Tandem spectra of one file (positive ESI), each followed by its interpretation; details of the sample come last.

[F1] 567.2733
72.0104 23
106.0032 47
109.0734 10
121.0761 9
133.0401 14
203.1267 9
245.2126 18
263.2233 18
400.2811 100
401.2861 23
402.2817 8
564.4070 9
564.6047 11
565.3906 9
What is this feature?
Fragments with one fitting formula: 121.0761 C7H9N2+. No formula scored well. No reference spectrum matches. tR 6.5 min.

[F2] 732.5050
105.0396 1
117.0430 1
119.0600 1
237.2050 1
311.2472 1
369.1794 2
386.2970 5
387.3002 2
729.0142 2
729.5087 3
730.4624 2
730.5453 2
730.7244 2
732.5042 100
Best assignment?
Fragments with one fitting formula: 119.0600 C7H7N2+. No formula scored well. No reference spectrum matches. tR 7.0 min.

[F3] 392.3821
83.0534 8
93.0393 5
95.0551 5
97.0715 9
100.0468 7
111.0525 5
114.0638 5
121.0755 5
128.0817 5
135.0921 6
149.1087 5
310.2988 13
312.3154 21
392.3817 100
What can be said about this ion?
Fragments with one fitting formula: 135.0921 C8H11N2+, 128.0817 C5H10N3O+, 121.0755 C7H9N2+. No formula scored well. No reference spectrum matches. tR 6.5 min.

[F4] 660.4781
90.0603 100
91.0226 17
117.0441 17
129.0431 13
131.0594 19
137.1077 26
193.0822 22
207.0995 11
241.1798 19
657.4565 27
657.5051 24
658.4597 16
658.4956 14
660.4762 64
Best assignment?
Fragments with one fitting formula: 137.1077 C8H13N2+, 117.0441 C7H5N2+. No formula scored well. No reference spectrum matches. tR 6.9 min.

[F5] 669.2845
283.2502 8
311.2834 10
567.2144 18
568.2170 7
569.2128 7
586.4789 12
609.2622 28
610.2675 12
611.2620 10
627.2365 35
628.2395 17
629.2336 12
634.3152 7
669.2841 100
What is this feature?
Losses from the precursor: C3H6 to 627.2365, C2H4O2 to 609.2622. No formula scored well. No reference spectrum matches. tR 6.9 min.

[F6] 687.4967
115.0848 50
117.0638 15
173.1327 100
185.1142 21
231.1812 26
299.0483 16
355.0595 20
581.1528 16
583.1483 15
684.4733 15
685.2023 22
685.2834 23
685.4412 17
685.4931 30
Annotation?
Fragments with one fitting formula: 173.1327 C13H17+. No formula scored well. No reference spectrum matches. tR 7.0 min.

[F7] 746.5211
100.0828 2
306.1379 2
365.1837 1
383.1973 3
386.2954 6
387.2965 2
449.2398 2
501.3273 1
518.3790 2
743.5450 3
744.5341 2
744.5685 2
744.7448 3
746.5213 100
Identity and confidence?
No formula scored well. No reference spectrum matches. tR 7.2 min.

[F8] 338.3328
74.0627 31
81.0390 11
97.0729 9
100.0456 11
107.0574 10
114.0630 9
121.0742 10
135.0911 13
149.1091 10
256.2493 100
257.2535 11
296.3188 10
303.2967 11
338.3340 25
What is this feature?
Fragments with one fitting formula: 135.0911 C8H11N2+. No formula scored well. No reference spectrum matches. tR 6.5 min.

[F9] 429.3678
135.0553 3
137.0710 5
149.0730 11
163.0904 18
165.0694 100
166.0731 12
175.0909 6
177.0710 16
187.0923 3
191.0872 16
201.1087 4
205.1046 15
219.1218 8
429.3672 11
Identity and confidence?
Fragments with one fitting formula: 137.0710 C7H9N2O+. Candidate ion formulas, none certain: C24H49N2O4+, score 0.28. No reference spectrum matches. tR 6.8 min.

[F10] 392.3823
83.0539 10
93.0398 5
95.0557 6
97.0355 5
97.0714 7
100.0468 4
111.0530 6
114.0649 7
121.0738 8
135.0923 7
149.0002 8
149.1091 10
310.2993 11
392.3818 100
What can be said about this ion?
Fragments with one fitting formula: 135.0923 C8H11N2+. No formula scored well. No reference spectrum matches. tR 6.5 min.

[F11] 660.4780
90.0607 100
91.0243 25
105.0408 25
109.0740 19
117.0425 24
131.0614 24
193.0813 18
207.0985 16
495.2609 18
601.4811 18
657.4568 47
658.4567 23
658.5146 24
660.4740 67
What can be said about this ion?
No formula scored well. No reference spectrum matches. tR 6.9 min.

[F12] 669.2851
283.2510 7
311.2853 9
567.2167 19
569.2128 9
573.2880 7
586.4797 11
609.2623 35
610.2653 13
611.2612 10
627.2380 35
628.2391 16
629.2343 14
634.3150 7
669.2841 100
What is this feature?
Losses from the precursor: C3H6 to 627.2380, C2H4O2 to 609.2623. No formula scored well. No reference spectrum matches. tR 6.9 min.

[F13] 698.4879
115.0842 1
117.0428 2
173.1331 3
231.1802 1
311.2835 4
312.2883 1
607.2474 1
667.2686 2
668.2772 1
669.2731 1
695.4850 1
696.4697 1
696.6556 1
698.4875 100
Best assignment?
Fragments with one fitting formula: 173.1331 C13H17+. No formula scored well. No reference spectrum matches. tR 7.0 min.

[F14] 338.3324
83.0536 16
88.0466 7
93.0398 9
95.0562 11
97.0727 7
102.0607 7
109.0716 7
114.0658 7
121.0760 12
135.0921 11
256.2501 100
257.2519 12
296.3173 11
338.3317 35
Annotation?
Fragments with one fitting formula: 135.0921 C8H11N2+, 121.0760 C7H9N2+, 114.0658 C4H8N3O+. No formula scored well. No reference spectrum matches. tR 6.9 min.

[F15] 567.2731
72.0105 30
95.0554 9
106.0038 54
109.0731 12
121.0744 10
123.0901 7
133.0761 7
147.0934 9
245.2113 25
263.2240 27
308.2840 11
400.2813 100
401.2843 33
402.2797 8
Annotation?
Fragments with one fitting formula: 133.0761 C8H9N2+. No formula scored well. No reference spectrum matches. tR 6.6 min.

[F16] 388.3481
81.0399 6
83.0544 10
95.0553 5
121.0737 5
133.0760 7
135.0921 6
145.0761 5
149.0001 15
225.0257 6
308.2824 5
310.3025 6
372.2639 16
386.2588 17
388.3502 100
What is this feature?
Fragments with one fitting formula: 145.0761 C9H9N2+, 135.0921 C8H11N2+, 133.0760 C8H9N2+. No formula scored well. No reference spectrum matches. tR 6.4 min.

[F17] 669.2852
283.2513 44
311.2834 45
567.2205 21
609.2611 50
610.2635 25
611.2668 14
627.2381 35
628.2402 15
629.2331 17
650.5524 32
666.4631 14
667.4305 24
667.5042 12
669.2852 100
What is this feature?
Losses from the precursor: C3H6 to 627.2381, C2H4O2 to 609.2611. No formula scored well. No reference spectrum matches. tR 6.9 min.

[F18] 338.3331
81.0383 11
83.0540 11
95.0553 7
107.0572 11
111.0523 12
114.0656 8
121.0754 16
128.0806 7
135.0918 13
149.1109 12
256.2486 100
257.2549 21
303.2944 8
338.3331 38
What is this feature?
Fragments with one fitting formula: 135.0918 C8H11N2+, 121.0754 C7H9N2+, 114.0656 C4H8N3O+. No formula scored well. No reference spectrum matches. tR 6.9 min.

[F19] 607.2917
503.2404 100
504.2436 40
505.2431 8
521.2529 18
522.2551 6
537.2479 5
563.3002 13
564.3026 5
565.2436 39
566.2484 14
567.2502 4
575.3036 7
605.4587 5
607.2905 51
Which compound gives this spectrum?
Losses from the precursor: C3H6 to 565.2436, CO2 to 563.3002. No formula scored well. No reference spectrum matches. tR 6.4 min.

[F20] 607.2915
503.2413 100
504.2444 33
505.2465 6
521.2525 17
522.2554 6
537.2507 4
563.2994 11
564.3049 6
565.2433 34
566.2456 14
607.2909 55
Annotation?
Losses from the precursor: C3H6 to 565.2433, CO2 to 563.2994. No formula scored well. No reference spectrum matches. tR 6.4 min.

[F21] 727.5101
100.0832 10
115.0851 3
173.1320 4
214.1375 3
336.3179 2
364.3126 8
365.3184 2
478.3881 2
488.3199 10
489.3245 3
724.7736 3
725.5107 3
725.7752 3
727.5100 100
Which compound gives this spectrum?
Fragments with one fitting formula: 173.1320 C13H17+. No formula scored well. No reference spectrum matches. tR 7.2 min.

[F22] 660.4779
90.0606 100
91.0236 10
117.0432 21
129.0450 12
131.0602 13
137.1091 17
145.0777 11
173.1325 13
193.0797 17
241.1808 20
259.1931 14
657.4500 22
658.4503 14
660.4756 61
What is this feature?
Fragments with one fitting formula: 173.1325 C13H17+, 131.0602 C8H7N2+, 129.0450 C8H5N2+. No formula scored well. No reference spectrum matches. tR 6.8 min.

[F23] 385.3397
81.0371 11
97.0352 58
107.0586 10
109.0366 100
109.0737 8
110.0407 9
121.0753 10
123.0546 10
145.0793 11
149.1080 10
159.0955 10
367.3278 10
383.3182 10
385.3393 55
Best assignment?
Losses from the precursor: H2O to 367.3278. No formula scored well. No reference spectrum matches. tR 7.1 min.

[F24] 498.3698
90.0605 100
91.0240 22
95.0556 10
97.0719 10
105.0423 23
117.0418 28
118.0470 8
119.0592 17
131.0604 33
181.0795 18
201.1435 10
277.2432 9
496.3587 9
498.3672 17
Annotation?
Fragments with one fitting formula: 131.0604 C8H7N2+. No formula scored well. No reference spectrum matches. tR 7.0 min.

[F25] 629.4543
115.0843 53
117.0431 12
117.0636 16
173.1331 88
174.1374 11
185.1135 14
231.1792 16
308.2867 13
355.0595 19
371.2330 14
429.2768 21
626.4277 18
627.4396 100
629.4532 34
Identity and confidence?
Fragments with one fitting formula: 173.1331 C13H17+. No formula scored well. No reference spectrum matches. tR 6.6 min.

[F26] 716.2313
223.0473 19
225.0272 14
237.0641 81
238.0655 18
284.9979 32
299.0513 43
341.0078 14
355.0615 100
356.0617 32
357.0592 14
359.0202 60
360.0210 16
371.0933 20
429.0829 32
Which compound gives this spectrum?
Candidate ion formulas, none certain: C33H38N3O15+, score 0.20. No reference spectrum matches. tR 7.1 min.

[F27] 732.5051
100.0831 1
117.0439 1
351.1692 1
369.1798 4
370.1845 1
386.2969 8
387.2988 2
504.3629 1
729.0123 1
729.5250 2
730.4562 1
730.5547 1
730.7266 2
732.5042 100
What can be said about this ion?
No formula scored well. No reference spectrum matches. tR 7.1 min.

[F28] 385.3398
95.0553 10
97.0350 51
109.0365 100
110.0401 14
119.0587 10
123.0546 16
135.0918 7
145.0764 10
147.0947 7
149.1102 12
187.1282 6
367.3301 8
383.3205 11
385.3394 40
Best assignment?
Fragments with one fitting formula: 145.0764 C9H9N2+, 135.0918 C8H11N2+. No formula scored well. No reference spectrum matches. tR 7.1 min.

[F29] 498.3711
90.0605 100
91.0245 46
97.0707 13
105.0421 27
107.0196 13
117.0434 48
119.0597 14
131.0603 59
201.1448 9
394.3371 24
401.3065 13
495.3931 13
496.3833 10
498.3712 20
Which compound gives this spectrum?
Fragments with one fitting formula: 131.0603 C8H7N2+. No formula scored well. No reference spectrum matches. tR 6.9 min.

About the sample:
Source: Moorena bouillonii
MS platform: impact HD
Study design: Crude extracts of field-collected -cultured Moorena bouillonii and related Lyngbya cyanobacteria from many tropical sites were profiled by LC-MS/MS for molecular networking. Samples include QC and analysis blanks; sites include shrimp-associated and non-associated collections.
Setting: Guam
Material: cyanobacterial biomass
Shrimp association: nonshrimp
Latitude and longitude as deposited: 13.44 N, 144.64 E
Extract: dichloromethane-methanol (2:1)
Project: Moorena bouillonii extracts
Keywords: Cyanobacterium, Moorena bouillonii
